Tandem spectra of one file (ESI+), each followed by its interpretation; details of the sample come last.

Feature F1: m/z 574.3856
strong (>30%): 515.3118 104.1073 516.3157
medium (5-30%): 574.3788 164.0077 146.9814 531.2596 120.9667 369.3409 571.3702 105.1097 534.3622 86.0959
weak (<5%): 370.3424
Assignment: Probably PC O-20:0, C28H58NO7P, as [M+Na]+. Another ion of the same compound would help confirm this. (p = 0.78). Elutes at 8.3 min.
Assigned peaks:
- 574.3788: precursor
- 515.3118: C25H49NaO7P+ (C3H9N lost)
- 369.3409: C26H43N+•
- 164.0077: C2H8NNaO4P+
- 146.9814: C2H5NaO4P+
- 104.1073: C5H14NO+
- 86.0959: C5H12N+

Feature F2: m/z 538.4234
strong (>30%): 104.1075 184.0739 538.4208
medium (5-30%): 536.4076 86.0970 535.3616 125.0013 499.3165 142.1234 105.1089 536.3565 181.0259 240.0978 185.0784
Assignment: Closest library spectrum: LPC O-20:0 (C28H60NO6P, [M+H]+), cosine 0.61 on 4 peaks; too weak to name it. Ranked ion formulas (unconfirmed): C28H61NO6P+ 0.55. The first would be C28H60NO6P as [M+H]+. If C28H61NO6P+: fragment formulas: 184.0739 C5H15NO4P+, 181.0259 C5H10O5P+, 142.1234 C8H16NO+, 104.1075 C5H14NO+, 86.0970 C5H12N+. Elutes at 8.6 min.

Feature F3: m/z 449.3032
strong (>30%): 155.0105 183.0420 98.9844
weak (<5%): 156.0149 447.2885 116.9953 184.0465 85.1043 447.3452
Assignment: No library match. Ranked ion formulas (unconfirmed): C25H46KO4+ 0.09. Elutes at 8.9 min.

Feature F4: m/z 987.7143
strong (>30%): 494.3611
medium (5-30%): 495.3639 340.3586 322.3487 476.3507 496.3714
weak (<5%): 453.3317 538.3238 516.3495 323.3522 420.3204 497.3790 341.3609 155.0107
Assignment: Ion formula probably C50H105N2O12P2+. (p = 0.65). Elutes at 8.5 min.
Assigned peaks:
- 494.3611: C25H53NO6P+
- 476.3507: C25H51NO5P+
- 453.3317: C25H45N2O5+
- 340.3586: C22H46NO+
- 322.3487: C22H44N+

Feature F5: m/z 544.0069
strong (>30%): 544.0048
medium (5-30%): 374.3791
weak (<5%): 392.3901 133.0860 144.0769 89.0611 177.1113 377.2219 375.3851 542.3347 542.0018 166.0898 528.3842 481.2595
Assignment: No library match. No formula scored well. Small ions: 144.0769 C5H10N3O2+, 133.0860 C6H13O3+. Elutes at 8.7 min.

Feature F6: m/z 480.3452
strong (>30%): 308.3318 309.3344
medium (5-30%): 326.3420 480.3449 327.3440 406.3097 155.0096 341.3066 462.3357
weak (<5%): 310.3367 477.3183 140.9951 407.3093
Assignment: Likely formula C24H50NO6P ([M+H]+, ion C24H51NO6P+). Likely class: Glycerophospholipids. (p = 0.96). Elutes at 8.1 min.
Assigned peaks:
- 480.3449: precursor
- 462.3357: C24H49NO5P+ (H2O lost)
- 406.3097: C21H45NO4P+ (C3H6O2 lost)
- 341.3066: C21H41O3+
- 326.3420: C21H44NO+
- 308.3318: C21H42N+
Possible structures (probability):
- CCCCCCCCCCCCCCC=CC(C[N+](C)(C)C)OP(=O)(O)OCC(O)CO as [M+H]+ (5%)
- CCCCCCCCC=CCCCCCCCCCNCCOP(=O)(O)OCC(O)CO as [M+H]+ (in silico) (5%)
- something else (90%)

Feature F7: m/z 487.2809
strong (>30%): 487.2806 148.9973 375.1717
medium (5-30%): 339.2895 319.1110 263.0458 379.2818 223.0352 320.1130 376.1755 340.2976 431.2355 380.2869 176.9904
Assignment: Likely formula C23H45O7P ([M+Na]+, ion C23H45NaO7P+). Likely class: Glycerophospholipids. (p = 0.94). Elutes at 8.1 min.
Assigned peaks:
- 487.2806: precursor
- 379.2818: C21H40NaO4+
- 339.2895: C21H39O3+
- 223.0352: C5H13NaO6P+
- 148.9973: C2H7NaO4P+
Possible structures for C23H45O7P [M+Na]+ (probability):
- CCCCCCCCC=CCCCCCCCC(=O)OCC(O)COP(=O)(O)OCC (30%)
- CCCCCCCCC=CCCCCCCCC(=O)OCC(O)COP(=O)(OC)OC (21%)
- something else (49%)

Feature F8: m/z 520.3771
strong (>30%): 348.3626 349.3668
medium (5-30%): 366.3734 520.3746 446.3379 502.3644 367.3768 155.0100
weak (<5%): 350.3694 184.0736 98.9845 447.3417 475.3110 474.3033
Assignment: Probably LPE O-22:2, C27H54NO6P, as [M+H]+. (p = 0.89). Elutes at 8.5 min.
Assigned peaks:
- 520.3746: precursor
- 366.3734: C24H48NO+
- 348.3626: C24H46N+
- 155.0100: C3H8O5P+

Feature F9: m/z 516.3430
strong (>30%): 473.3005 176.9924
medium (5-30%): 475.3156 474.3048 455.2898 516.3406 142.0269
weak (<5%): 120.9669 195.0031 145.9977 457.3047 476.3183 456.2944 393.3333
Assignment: A weak lead: LPE O-20:1, C25H52NO6P, [M+Na]+. (p = 0.68). Elutes at 8.4 min.
Assigned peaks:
- 516.3406: precursor
- 475.3156: C23H49NaO6P+ (C2H3N lost)
- 473.3005: C23H47NaO6P+ (C2H5N lost)
- 457.3047: C23H47NaO5P+ (C2H5NO lost)
- 455.2898: C23H45NaO5P+ (C2H7NO lost)
- 195.0031: C3H9NaO6P+
- 176.9924: C3H7NaO5P+
- 145.9977: C2H6NNaO3P+

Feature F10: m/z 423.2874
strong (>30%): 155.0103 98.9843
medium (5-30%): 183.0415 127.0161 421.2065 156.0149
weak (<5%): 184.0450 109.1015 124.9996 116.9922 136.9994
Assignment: A weak lead: LPA O-18:1, C21H43O6P, [M+H]+. (p = 0.68). Elutes at 8.4 min.
Assigned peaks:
- 183.0415: C5H12O5P+
- 155.0103: C3H8O5P+
- 127.0161: C2H8O4P+
- 98.9843: H4O4P+

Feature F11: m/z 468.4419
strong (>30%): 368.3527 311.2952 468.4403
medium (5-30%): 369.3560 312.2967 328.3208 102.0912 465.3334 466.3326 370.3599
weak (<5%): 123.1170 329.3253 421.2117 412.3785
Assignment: [M+H]+ of C29H57NO3; a weak lead is CCCCCCCCCCCCCCCCCC(=O)OCCN1C(C)(C)CC(O)CC1(C)C or something close to it. Likely class: Fatty Acyls. (p = 0.61). Elutes at 8.5 min.
Assigned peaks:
- 468.4403: precursor
- 368.3527: C23H46NO2+
- 328.3208: C20H42NO2+
- 311.2952: C20H39O2+
- 123.1170: C9H15+
- 102.0912: C5H12NO+
Possible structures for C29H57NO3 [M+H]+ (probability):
- CCCCCCCCCCCCCCCCCC(=O)OCCN1C(C)(C)CC(O)CC1(C)C (61%)
- something else (39%)

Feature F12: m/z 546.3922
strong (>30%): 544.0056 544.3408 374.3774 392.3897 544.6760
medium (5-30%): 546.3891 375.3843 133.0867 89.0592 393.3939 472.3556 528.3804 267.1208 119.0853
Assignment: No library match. No formula scored well. Small ions: 133.0867 C6H13O3+, 119.0853 C9H11+. Elutes at 8.7 min.

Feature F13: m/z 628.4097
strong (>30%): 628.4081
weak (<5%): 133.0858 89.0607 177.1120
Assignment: [M+NH4]+ of C30H58O10S; a weak lead is CCCCCCCCC=CCCCCCCCCOCCOCCOCCOCCOCCOC(=O)CS(=O)(=O)O or something close to it. A better scan would help confirm this. (p = 0.59). Elutes at 8.9 min.
Assigned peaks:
- 628.4081: precursor
- 177.1120: C8H17O4+
- 133.0858: C6H13O3+
- 89.0607: C4H9O2+
Possible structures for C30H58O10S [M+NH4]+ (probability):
- CCCCCCCCC=CCCCCCCCCOCCOCCOCCOCCOCCOC(=O)CS(=O)(=O)O (59%)
- something else (41%)

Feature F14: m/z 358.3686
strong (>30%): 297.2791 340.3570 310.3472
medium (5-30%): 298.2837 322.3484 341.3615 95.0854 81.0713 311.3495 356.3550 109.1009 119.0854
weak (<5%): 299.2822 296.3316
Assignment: Ion formula probably C22H48NO2+. Elutes at 8.2 min.

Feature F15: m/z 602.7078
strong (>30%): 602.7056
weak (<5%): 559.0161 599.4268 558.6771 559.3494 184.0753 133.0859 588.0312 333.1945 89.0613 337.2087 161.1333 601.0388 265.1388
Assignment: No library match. No formula scored well. Small ions: 161.1333 C12H17+, 133.0859 C6H13O3+. Elutes at 8.7 min.

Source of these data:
Organism: Homo sapiens
Instrument: maXis
Preparation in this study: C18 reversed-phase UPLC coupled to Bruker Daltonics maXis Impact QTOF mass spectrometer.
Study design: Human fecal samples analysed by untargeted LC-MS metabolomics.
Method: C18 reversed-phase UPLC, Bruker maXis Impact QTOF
Material: feces
Project: ONR - Human- QTOF
Tags: human, fecal
Repository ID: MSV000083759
